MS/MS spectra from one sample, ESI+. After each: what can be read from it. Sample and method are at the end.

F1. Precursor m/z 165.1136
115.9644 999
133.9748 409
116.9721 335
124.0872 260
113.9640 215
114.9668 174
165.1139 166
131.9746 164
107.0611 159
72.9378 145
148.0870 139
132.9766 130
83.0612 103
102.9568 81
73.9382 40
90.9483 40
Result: Ion formula probably C8H13N4+. Much of the strong signal is not assigned to this ion. RT = 7.6 min

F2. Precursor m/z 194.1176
194.1175 999 precursor
135.0440 563 C8H7O2+ (loss of C3H9N)
58.0659 178 C3H8N+
111.9686 113
112.9669 82
130.9773 75
129.9788 63
148.9773 37
71.9410 30
167.0702 30
107.0493 24 C7H7O+ (loss of C4H9NO)
Result: [M]+ of C11H16NO2; best candidate, uncertain: (4-carboxyphenyl)methyl-trimethylazanium, C[N+](C)(C)Cc1ccc(C(=O)O)cc1. RT = 7.6 min.
Structure candidates for C11H16NO2 [M]+, most likely first: (4-carboxyphenyl)methyl-trimethylazanium, C[N+](C)(C)Cc1ccc(C(=O)O)cc1: 0.52; something else: 0.48

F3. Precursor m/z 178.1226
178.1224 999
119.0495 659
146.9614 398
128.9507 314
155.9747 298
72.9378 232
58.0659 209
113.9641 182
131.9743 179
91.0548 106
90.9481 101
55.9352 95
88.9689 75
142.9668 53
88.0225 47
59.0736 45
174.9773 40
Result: The ion is C11H16NO+. RT = 7.6 min

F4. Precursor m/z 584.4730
89.0602 999 C4H9O2+
133.0860 679 C6H13O3+
371.2290 222 C16H35O9+
177.1120 198 C8H17O4+
537.9698 60
107.0704 58 C4H11O3+
456.0707 53
368.6874 50
351.0659 49
164.8542 42
Result: [M+NH4]+ of C30H62O9; a weak lead is CCCCCCCCCCCCCCOCCOCCOCCOCCOCCOCCOCCOCCO or something close to it. RT = 7.7 min.
Structure candidates for C30H62O9 [M+NH4]+, most likely first: CCCCCCCCCCCCCCOCCOCCOCCOCCOCCOCCOCCOCCO: 0.60; something else: 0.40

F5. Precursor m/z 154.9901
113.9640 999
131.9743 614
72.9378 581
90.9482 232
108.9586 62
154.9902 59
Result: Reads as inorganic or metal-containing ion. RT = 7.7 min

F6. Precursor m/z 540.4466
89.0603 999
133.0860 677
327.2016 303 C14H31O8+
177.1120 170
85.1018 42 C6H13+
381.3935 42
Result: [M+NH4]+ of C28H58O8; a weak lead is CCCCCCCCCCCCCCOCCOCCOCCOCCOCCOCCOCCO or something close to it. Likely class: Organooxygen compounds. RT = 7.7 min.
Structure candidates for C28H58O8 [M+NH4]+, most likely first: CCCCCCCCCCCCCCOCCOCCOCCOCCOCCOCCOCCO: 0.60; something else: 0.40

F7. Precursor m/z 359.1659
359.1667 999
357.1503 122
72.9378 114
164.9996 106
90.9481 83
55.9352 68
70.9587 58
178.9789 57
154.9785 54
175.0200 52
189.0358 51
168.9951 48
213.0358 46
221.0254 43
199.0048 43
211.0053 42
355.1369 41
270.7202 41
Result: Reads as iron adduct ion (FeC17H34NOCl+). This scan alone may not settle the call. RT = 7.8 min

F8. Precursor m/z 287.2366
287.2365 999 precursor
269.2261 580 C20H29+ (loss of H2O)
131.0856 278 C10H11+
105.0701 258 C8H9+
157.1015 151 C12H13+
145.1014 148 C11H13+
71.0862 145 C5H11+
117.0704 128 C9H9+
171.1177 101 C13H15+
85.1019 101 C6H13+
199.1480 96 C15H19+ (loss of C5H12O)
57.0707 96 C4H9+
161.0960 89 C11H13O+
243.2106 85 C18H27+ (loss of C2H4O)
270.2296 79
187.1481 78 C14H19+
185.1324 77 C14H17+
147.1163 76 C11H15+
Result: Ion C20H31O+, likely [M+H-H2O]+ of C20H32O2; structure open. RT = 7.8 min

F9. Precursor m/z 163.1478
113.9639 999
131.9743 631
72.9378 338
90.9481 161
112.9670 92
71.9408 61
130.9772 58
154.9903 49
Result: The ion is C12H19+. This scan alone may not settle the call. Much of the strong signal is not assigned to this ion. RT = 7.8 min

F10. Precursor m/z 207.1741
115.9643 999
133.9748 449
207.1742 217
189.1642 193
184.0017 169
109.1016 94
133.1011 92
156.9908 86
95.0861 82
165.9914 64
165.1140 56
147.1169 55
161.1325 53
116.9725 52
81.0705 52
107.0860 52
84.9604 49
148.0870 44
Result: Ion C14H23O+, likely [M+H]+ of C14H22O; structure open. Much of the strong signal is not assigned to this ion. RT = 7.9 min

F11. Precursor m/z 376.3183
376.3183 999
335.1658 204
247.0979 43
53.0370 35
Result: The ion is C22H43NNaO2+. This ion alone may not settle the call. RT = 7.9 min

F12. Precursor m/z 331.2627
331.2627 999 precursor
95.0860 255 C7H11+
81.0705 231 C6H9+
161.1324 221 C12H17+
133.1012 213 C10H13+
121.1015 203 C9H13+
109.1016 189 C8H13+
119.0857 180 C9H11+
67.0550 168 C5H7+
147.1169 167 C11H15+
93.0703 154 C7H9+
135.1167 152 C10H15+
107.0857 128 C8H11+
175.1483 127 C13H19+
91.0548 110 C7H7+
105.0702 107 C8H9+
123.1172 99 C9H15+
145.1013 97 C11H13+
Result: A weak lead: FA 22:4;O, C22H36O3, [M+H-H2O]+. RT = 7.9 min

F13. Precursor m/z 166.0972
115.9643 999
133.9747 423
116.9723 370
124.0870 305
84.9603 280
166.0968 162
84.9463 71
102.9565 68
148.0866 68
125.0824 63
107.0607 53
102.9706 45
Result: Ion formula probably C8H12N3O+. This scan alone may not settle the call. Much of the strong signal is not assigned to this ion. RT = 8.0 min

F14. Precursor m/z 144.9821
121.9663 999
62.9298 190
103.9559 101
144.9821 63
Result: Reads as inorganic or metal-containing ion. RT = 8.0 min

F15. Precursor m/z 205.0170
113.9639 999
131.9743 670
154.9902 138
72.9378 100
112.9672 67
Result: Reads as inorganic or metal-containing ion. RT = 8.0 min

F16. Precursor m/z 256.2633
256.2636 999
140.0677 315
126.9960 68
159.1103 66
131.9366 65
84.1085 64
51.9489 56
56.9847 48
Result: Ion formula probably C16H34NO+. RT = 8.0 min

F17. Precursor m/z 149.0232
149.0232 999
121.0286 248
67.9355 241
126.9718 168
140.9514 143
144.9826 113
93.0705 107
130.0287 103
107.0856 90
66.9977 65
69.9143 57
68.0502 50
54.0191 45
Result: The ion is C8H5O3+. This scan alone may not settle the call. RT = 8.0 min

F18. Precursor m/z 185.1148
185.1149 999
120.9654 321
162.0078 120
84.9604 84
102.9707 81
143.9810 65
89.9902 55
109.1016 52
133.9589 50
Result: Reads as inorganic or metal-containing ion. RT = 8.0 min

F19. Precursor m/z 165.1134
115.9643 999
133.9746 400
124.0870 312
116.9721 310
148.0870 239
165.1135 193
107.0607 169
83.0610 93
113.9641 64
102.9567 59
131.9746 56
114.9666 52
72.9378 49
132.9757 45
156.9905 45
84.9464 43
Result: Ion formula probably C8H13N4+. This scan alone may not settle the call. Much of the strong signal is not assigned to this ion. RT = 8.1 min

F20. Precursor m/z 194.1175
194.1174 999 precursor
135.0441 586 C8H7O2+ (loss of C3H9N)
58.0659 194 C3H8N+
112.9673 120
130.9772 71
111.9687 53
107.0496 42 C7H7O+ (loss of C4H9NO)
129.9789 40
Result: [M]+ of C11H16NO2; best candidate, uncertain: (4-carboxyphenyl)methyl-trimethylazanium, C[N+](C)(C)Cc1ccc(C(=O)O)cc1. RT = 8.1 min.
Structure candidates for C11H16NO2 [M]+, most likely first: (4-carboxyphenyl)methyl-trimethylazanium, C[N+](C)(C)Cc1ccc(C(=O)O)cc1: 0.57; (3-carboxyphenyl)methyl-trimethylazanium, C[N+](C)(C)Cc1cccc(C(=O)O)c1: 0.06; something else: 0.37

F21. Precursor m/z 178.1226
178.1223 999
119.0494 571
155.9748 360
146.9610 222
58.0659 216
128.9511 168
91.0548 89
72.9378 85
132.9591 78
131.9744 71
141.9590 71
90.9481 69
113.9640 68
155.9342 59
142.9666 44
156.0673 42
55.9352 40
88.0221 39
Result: The ion is C11H16NO+. RT = 8.1 min

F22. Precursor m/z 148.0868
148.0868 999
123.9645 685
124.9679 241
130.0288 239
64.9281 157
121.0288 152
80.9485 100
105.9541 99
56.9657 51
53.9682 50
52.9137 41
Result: Ion formula probably C8H10N3+. Much of the strong signal is not assigned to this ion. RT = 8.1 min

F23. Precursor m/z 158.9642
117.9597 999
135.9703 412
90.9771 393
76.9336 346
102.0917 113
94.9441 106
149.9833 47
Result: Reads as inorganic or metal-containing ion. RT = 8.1 min

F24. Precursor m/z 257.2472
140.0683 999
57.0706 366 C4H9+
71.0862 228 C5H11+
89.0604 146
69.0706 141 C5H9+
103.0758 124 C5H11O2+
85.1016 96 C6H13+
55.0551 91 C4H7+
172.8815 72
199.0968 70
109.1014 64 C8H13+
Result: Ion C16H33O2+, likely [M+H]+ of C16H32O2; structure open. RT = 8.2 min.
Structure candidates for C16H32O2 [M+H]+, most likely first: Palmitic acid, CCCCCCCCCCCCCCCC(=O)O: 0.25; Tetradecyl acetate, CCCCCCCCCCCCCCOC(C)=O: 0.12; Dodecyl isobutyrate, CCCCCCCCCCCCOC(=O)C(C)C: 0.10; something else: 0.53

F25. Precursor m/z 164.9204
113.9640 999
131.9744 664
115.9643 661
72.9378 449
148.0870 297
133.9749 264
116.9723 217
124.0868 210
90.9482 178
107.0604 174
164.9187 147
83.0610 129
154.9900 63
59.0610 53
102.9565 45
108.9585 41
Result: Reads as inorganic or metal-containing ion. RT = 8.2 min

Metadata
Organism or sample type: Rattus norvegicus
Instrument: Q Exactive
Preparation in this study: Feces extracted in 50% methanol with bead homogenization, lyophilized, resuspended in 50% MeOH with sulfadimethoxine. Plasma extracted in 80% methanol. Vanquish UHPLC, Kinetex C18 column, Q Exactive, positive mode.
Sample metadata: strain: Sprague Dawley; extract: methanol-water methanol-water (4:1); method: C18 reverse phase, positive mode, Q Exactive; latitude and longitude as deposited: 42.06 N, 87.67 W; sleep: ad libitum; material: blood plasma; time: time point 4; treatment: prebiotic diet (GOS and polydextrose)
Dataset: ONR Primary - Stool and Plasma
MassIVE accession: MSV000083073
